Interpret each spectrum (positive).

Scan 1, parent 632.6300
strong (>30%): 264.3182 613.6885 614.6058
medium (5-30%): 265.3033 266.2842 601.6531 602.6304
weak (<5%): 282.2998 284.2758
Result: Ion formula C42H82NO2+; adduct and structure open. This scan alone may not settle the call. Much of the strong signal is not assigned to this ion. Observed at 24.3 min.

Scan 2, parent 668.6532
strong (>30%): 264.2684 [C18H34N+] 282.2790 [C18H36NO+] 300.2893 [C18H38NO2+] 650.6439 [C42H84NO3+ (H2O lost)]
medium (5-30%): 265.2523 [C18H33O+] 318.2999 [C18H40NO3+] 368.3885 [C24H50NO+] 632.6337 [C42H82NO2+ (2 H2O lost)]
weak (<5%): 252.2685 [C17H34N+] 311.2941
Result: Likely the lipid Cer 42:0;O3 (C42H85NO4, [M+H]+). Observed at 24.7 min.

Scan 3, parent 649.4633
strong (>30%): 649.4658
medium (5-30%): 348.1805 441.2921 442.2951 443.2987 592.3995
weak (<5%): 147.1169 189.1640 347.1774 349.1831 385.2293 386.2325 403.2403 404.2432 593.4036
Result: Ion formula probably C42H64O3P+. The selected precursor is its M+2 isotope peak. Observed at 24.6 min.

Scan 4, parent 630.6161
strong (>30%): 612.5844 [C42H76O2+•]
medium (5-30%): 282.2943 600.5859 [C41H76O2+•]
weak (<5%): 366.3691
Result: A weak lead: Cer 42:2;O2, C42H81NO3, [M+H-H2O]+. This scan alone may not settle the call. Observed at 24.2 min.

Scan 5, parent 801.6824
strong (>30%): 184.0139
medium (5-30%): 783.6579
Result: A weak lead: SM 41:1;O2, C46H94N2O6P, [M]+. Observed at 24.0 min.

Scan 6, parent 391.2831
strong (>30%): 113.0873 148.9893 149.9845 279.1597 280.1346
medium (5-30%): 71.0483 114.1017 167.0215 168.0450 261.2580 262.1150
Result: Ion formula probably C24H39O4+. Much of the strong signal is not assigned to this ion. Observed at 25.1 min.

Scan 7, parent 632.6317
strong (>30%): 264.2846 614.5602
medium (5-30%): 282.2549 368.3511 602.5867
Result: Ion formula probably C42H82NO2+. This scan alone may not settle the call. Much of the strong signal is not assigned to this ion. Observed at 25.1 min.

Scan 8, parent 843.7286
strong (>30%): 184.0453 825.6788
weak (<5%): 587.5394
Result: Ion formula probably C49H100N2O6P+. This scan alone may not settle the call. Observed at 24.8 min.

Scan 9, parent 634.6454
strong (>30%): 264.2688 [C18H34N+] 265.2719 266.2837 [C18H36N+] 616.6393 [C42H82NO+ (H2O lost)]
medium (5-30%): 252.2690 [C17H34N+] 253.2725 267.2877 282.2794 [C18H36NO+] 283.2826 284.2953 [C18H38NO+] 368.3891 [C24H50NO+] 369.3924 617.6431
weak (<5%): 615.6266 634.6462 [C42H84NO2+ precursor]
Result: Ion formula probably C42H84NO2+. Observed at 25.1 min.
Candidates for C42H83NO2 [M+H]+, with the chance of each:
N-[(E,2S,3R)-3-hydroxyoctadec-4-en-2-yl]tetracosanamide, CCCCCCCCCCCCCC=CC(O)C(C)NC(=O)CCCCCCCCCCCCCCCCCCCCCCC 0.12
CCCCCCCCCCCCCC=CC(O)CCNC(=O)CCCCCCCCCCCCCCCCCCCCCCC (in silico) 0.05
CCCCCCCCCCCCCC=CCC(CO)NC(=O)CCCCCCCCCCCCCCCCCCCCCCC (in silico) 0.03
not listed 0.80

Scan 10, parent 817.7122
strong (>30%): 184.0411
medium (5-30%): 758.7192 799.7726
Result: Ion formula probably C47H98N2O6P+. This scan alone may not settle the call. Observed at 24.3 min.

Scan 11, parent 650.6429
strong (>30%): 282.2790 [C18H36NO+] 300.2891 [C18H38NO2+] 632.6332 [C42H82NO2+ (H2O lost)]
medium (5-30%): 95.0849 [C7H11+] 109.1011 [C8H13+] 123.1161 [C9H15+] 264.2679 [C18H34N+] 266.2842 [C18H36N+] 284.2943 [C18H38NO+] 302.3068 368.3878 [C24H50NO+] 443.2951 614.6260 632.3306
weak (<5%): 244.2636 [C15H34NO+] 265.2677 328.3208 [C20H42NO2+] 384.3824 [C24H50NO2+]
Result: A weak lead: Cer 42:1;O2, C42H83NO3, [M+H]+. Observed at 25.0 min.

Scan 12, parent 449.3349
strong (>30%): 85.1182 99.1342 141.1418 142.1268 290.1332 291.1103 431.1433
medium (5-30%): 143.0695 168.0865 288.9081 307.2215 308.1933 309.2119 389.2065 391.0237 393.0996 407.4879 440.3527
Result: Ion formula probably C26H45N2O4+. This scan alone may not settle the call. Much of the strong signal is not assigned to this ion. Observed at 24.9 min.

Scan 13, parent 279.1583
strong (>30%): 149.0232 [C8H5O3+]
Result: Likely formula C16H22O4 ([M+H]+, ion C16H23O4+). Likely class: Benzene and substituted derivatives. This scan alone may not settle the call. Observed at 24.6 min.
Candidates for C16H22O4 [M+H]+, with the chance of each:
Dibutyl phthalate, CCCCOC(=O)c1ccccc1C(=O)OCCCC 0.25
Diisobutyl phthalate, CC(C)COC(=O)c1ccccc1C(=O)OCC(C)C 0.07
Octyl hydrogen phthalate, CCCCCCCCOC(=O)c1ccccc1C(=O)O 0.05
not listed 0.63

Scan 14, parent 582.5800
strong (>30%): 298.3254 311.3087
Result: Ion formula C37H76NO3+; adduct and structure open. This scan alone may not settle the call. Observed at 24.8 min.

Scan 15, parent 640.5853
strong (>30%): 339.3155 341.2707 605.5710 623.5631 [C39H75O5+ (NH3 lost)]
medium (5-30%): 622.5648
weak (<5%): 283.2348
Result: A weak lead: Cer 39:1;O4, C39H77NO5, [M+H]+. Observed at 24.1 min.

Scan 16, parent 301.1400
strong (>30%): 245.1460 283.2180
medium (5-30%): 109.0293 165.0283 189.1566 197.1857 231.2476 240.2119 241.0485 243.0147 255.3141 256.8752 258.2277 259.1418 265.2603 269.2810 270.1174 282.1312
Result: Ion formula probably C16H22NaO4+. This scan alone may not settle the call. Observed at 24.1 min.

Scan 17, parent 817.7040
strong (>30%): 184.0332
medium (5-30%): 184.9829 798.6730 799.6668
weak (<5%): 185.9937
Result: Ion formula probably C47H96N2O6P+. The selected precursor is its M+2 isotope peak. Observed at 24.0 min.

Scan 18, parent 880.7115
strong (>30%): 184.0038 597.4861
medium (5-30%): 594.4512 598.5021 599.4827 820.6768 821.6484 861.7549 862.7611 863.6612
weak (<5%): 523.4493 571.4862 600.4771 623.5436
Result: Ion formula probably C52H99NO7P+. This scan alone may not settle the call. Observed at 24.6 min.

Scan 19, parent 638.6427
strong (>30%): 284.2946 [C18H38NO+] 620.6329 [C41H82NO2+ (H2O lost)]
medium (5-30%): 266.2843 [C18H36N+] 268.2998 [C18H38N+] 302.3051 [C18H40NO2+] 354.3730 [C23H48NO+] 602.6236 [C41H80NO+ (2 H2O lost)] 621.6361
Result: Likely the lipid Cer 41:0;O2 (C41H83NO3, [M+H]+). Observed at 25.0 min.

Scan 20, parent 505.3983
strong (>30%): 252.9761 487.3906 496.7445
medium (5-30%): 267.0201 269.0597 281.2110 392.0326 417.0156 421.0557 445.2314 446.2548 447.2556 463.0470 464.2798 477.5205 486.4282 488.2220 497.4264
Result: Ion formula probably C30H53N2O4+. Much of the strong signal is not assigned to this ion. Observed at 24.9 min.

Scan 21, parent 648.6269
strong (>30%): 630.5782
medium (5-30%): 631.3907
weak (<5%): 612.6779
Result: Likely inorganic or metal-containing ion. Observed at 24.3 min.

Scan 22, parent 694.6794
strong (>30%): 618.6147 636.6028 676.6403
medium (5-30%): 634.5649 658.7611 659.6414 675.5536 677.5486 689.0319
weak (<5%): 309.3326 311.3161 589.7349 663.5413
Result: Likely inorganic or metal-containing ion. Observed at 24.8 min.

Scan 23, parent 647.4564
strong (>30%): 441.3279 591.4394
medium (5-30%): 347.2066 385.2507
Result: Likely formula C42H63O3P ([M+H]+, ion C42H64O3P+). Likely class: Benzene and substituted derivatives. This scan alone may not settle the call. Observed at 24.6 min.
Candidates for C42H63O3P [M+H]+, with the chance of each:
Irgafos 168, CC(C)(C)c1ccc(OP(Oc2ccc(C(C)(C)C)cc2C(C)(C)C)Oc2ccc(C(C)(C)C)cc2C(C)(C)C)c(C(C)(C)C)c1 0.11
CC(C)(C)c1cc(P(c2cc(C(C)(C)C)c(O)c(C(C)(C)C)c2)c2cc(C(C)(C)C)c(O)c(C(C)(C)C)c2)cc(C(C)(C)C)c1O 0.07
tris(3,5-ditert-butylphenyl) phosphite, CC(C)(C)c1cc(OP(Oc2cc(C(C)(C)C)cc(C(C)(C)C)c2)Oc2cc(C(C)(C)C)cc(C(C)(C)C)c2)cc(C(C)(C)C)c1 0.03
tris(2,4-dibutylphenyl) phosphite, CCCCc1ccc(OP(Oc2ccc(CCCC)cc2CCCC)Oc2ccc(CCCC)cc2CCCC)c(CCCC)c1 0.03
tris(2,3-dibutylphenyl) phosphite, CCCCc1cccc(OP(Oc2cccc(CCCC)c2CCCC)Oc2cccc(CCCC)c2CCCC)c1CCCC 0.03
not listed 0.73

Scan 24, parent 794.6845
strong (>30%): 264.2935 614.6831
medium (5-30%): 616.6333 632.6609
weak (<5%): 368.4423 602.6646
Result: Ion formula C48H92NO7+; adduct and structure open. This scan alone may not settle the call. Observed at 24.2 min.

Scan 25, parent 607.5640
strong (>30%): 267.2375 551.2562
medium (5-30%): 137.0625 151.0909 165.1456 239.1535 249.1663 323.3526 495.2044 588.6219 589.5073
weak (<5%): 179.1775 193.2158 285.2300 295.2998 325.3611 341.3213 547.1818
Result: Ion formula C39H75O4+; adduct and structure open. This scan alone may not settle the call. Observed at 24.9 min.

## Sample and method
Sample origin: Homo sapiens
Study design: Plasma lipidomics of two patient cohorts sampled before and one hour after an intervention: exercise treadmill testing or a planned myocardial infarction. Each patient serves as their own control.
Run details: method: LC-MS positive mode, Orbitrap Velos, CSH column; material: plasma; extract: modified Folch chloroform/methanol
Title: From prevention to disease perturbations: A multi-omic assessment of exercise and myocardial infarctions
